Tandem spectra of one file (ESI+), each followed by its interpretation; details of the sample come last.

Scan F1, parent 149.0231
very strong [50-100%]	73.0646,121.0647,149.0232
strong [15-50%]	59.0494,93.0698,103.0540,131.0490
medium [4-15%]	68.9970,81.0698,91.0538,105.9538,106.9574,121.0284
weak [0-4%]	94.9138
Composition C8H5O3+; not identified further. A better scan would help confirm this. Some main peaks are unassigned, so the spectrum may be mixed. Elutes at 12.0 min.

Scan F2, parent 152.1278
very strong [50-100%]	73.0647 [C4H9O+ (C2H9NO2 lost)],89.0595 [C4H9O2+ (C2H9NO lost)],115.9638
strong [15-50%]	78.9988,79.9965,88.0042,117.0908 [C6H13O2+ (H2O + NH3 lost)],117.9592,133.9747,135.1013 [C6H15O3+ (NH3 lost)]
medium [4-15%]	89.0017,91.0087,100.0135,125.0594,138.9800,140.9750
weak [0-4%]	59.0492,74.0678,81.0349,90.0626,97.0093
[M+NH4]+ of C6H14O3; best candidate, uncertain: 2-(2-Ethoxyethoxy)ethanol, CCOCCOCCO. (p = 0.58). Elutes at 12.0 min.
Structure candidates for C6H14O3 [M+NH4]+, most likely first: 2-(2-Ethoxyethoxy)ethanol, CCOCCOCCO, p=0.58 | none of these, p=0.42

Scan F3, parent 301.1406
very strong [50-100%]	167.0702 [C9H11O3+]
strong [15-50%]	137.0596 [C8H9O2+],147.0441 [C9H7O2+],227.0697 [C12H12NaO3+ (C4H10O lost)]
medium [4-15%]	154.0625,168.0726,237.0552,241.0862,269.0808
weak [0-4%]	80.0018,107.0485,112.0642,223.0762,228.0730,251.0709
Best ion formula, uncertain: C16H22NaO4+. (p = 0.68). Elutes at 12.0 min.

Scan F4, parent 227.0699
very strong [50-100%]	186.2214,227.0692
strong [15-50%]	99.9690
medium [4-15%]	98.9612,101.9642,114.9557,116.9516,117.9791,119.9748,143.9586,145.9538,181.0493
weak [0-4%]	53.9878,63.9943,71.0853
Best ion formula, uncertain: C14H11O3+. Another ion of the same compound would help confirm this. Some main peaks are unassigned, so the spectrum may be mixed. Elutes at 12.1 min.

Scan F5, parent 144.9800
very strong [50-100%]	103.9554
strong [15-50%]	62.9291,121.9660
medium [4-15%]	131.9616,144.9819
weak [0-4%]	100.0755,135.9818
Reads as inorganic or metal-containing ion. (p = 0.80). Elutes at 12.1 min.

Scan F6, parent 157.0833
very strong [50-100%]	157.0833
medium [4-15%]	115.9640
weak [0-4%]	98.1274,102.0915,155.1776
Best ion formula, uncertain: C6H14NaO3+. Another ion of the same compound would help confirm this. Elutes at 12.1 min.

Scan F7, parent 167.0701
very strong [50-100%]	137.0596 [C8H9O2+ (CH2O lost)],167.0701 [C9H11O3+ (precursor)]
medium [4-15%]	73.0646,79.0540 [C6H7+ (C3H4O3 lost)]
weak [0-4%]	57.0115,79.1012,91.0211,95.0488 [C6H7O+ (C3H4O2 lost)],107.0497 [C7H7O+ (C2H4O2 lost)],111.0205
C9H11O3+; most likely C9H10O3 as [M+H]+. No structure assigned. (p = 0.72). Elutes at 12.2 min.

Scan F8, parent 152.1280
very strong [50-100%]	73.0647 [C4H9O+ (C2H9NO2 lost)],89.0595 [C4H9O2+ (C2H9NO lost)]
strong [15-50%]	78.9989,88.0041,115.9639,117.0908 [C6H13O2+ (H2O + NH3 lost)],135.1012 [C6H15O3+ (NH3 lost)]
medium [4-15%]	59.0493 [C3H7O+ (C3H11NO2 lost)],79.9966,91.0085,100.0137,117.9593,133.9748,135.9703,138.9798
weak [0-4%]	53.9366,83.9967,111.0201,147.1371
[M+NH4]+ of C6H14O3; best candidate, uncertain: 2-(2-Ethoxyethoxy)ethanol, CCOCCOCCO. Class: Organooxygen compounds. (p = 0.58). Elutes at 12.2 min.
Structure candidates for C6H14O3 [M+NH4]+, most likely first: 2-(2-Ethoxyethoxy)ethanol, CCOCCOCCO, p=0.58 | none of these, p=0.42

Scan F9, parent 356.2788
very strong [50-100%]	161.0956 [C11H13O+],249.1845
strong [15-50%]	118.0775,176.1191,177.0910 [C11H13O2+]
medium [4-15%]	75.0260,128.8289,175.1115 [C12H15O+],270.9072
weak [0-4%]	106.9353,129.1195
[M+NH4]+ of C20H34O4; best candidate, uncertain: 1,4-bis(2-tert-butylperoxypropan-2-yl)benzene, CC(C)(C)OOC(C)(C)c1ccc(C(C)(C)OOC(C)(C)C)cc1. (p = 0.56). Elutes at 12.2 min.
Structure candidates for C20H34O4 [M+NH4]+, most likely first: 1,4-bis(2-tert-butylperoxypropan-2-yl)benzene, CC(C)(C)OOC(C)(C)c1ccc(C(C)(C)OOC(C)(C)C)cc1, p=0.56 | none of these, p=0.44

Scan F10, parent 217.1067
very strong [50-100%]	155.0703 [C8H11O3+ (C2H6O2 lost)],173.0806 [C8H13O4+ (C2H4O lost)],217.1055 [C10H17O5+ (precursor)]
strong [15-50%]	111.0441 [C6H7O2+]
medium [4-15%]	69.0699 [C5H9+],83.0489 [C5H7O+],101.0598 [C5H9O2+],135.9261
Best ion formula, uncertain: C10H17O5+. A better scan would help confirm this. (p = 0.71). Elutes at 12.2 min.
Structure candidates, most likely first: Lactone G (AA-DEG), O=C1CCCCC(=O)OCCOCCO1 as [M+H]+, p=0.42 | bis(2-hydroxyethyl) hexanedioate, O=C(CCCCC(=O)OCCO)OCCO as [M+H-H2O]+, p=0.05 | 6-[2-(2-hydroxyethoxy)ethoxy]-6-oxohexanoic acid, O=C(O)CCCCC(=O)OCCOCCO as [M+H-H2O]+, p=0.04 | none of these, p=0.49

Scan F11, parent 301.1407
very strong [50-100%]	167.0700 [C9H11O3+]
strong [15-50%]	137.0594 [C8H9O2+],227.0695 [C12H12NaO3+ (C4H10O lost)]
medium [4-15%]	72.9036,75.0259,79.9697,83.1072,131.8657,135.1178 [C10H15+],147.0446 [C9H7O2+],149.0577,154.0618,198.9567,213.0527 [C11H10NaO3+ (C5H12O lost)],215.9735,216.0581,269.0813
Best ion formula, uncertain: C16H22NaO4+. (p = 0.68). Elutes at 12.2 min.

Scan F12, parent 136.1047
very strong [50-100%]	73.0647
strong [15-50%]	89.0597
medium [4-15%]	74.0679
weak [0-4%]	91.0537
[M+H]+ of C6H14O3; best candidate, uncertain: 2-(2-Ethoxyethoxy)ethanol, CCOCCOCCO. What was isolated is the M+1 isotope of that ion. (p = 0.65). Elutes at 12.2 min.

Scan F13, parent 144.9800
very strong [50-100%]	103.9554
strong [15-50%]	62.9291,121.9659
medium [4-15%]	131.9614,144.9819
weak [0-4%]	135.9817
Reads as inorganic or metal-containing ion. (p = 0.80). Elutes at 12.3 min.

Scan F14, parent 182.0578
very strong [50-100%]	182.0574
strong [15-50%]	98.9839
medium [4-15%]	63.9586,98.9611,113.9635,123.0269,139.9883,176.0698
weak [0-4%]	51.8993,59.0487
Reads as inorganic or metal-containing ion. (p = 0.80). Elutes at 12.3 min.

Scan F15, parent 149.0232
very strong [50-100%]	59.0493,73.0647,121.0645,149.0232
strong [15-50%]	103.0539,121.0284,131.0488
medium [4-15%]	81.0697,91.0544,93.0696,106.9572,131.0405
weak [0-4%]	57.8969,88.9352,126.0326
Composition C8H5O3+; not identified further. A better scan would help confirm this. Some main peaks are unassigned, so the spectrum may be mixed. Elutes at 12.3 min.

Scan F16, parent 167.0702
very strong [50-100%]	137.0596 [C8H9O2+ (CH2O lost)],167.0700 [C9H11O3+ (precursor)]
strong [15-50%]	73.0647
medium [4-15%]	118.9289
weak [0-4%]	63.9800,63.9963,66.0321
C9H11O3+; most likely C9H10O3 as [M+H]+. No structure assigned. (p = 0.82). Elutes at 12.3 min.

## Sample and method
Organisms in the study include: Bacteria, Fungi
MS platform: Q Exactive Plus
Method: reverse phase LC-MS/MS, Q Exactive Plus
Material: wood shavings extract
Extract: 50% methanol soak
Study: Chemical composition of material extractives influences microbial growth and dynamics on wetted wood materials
Tags: metabolomics, built environment, wood
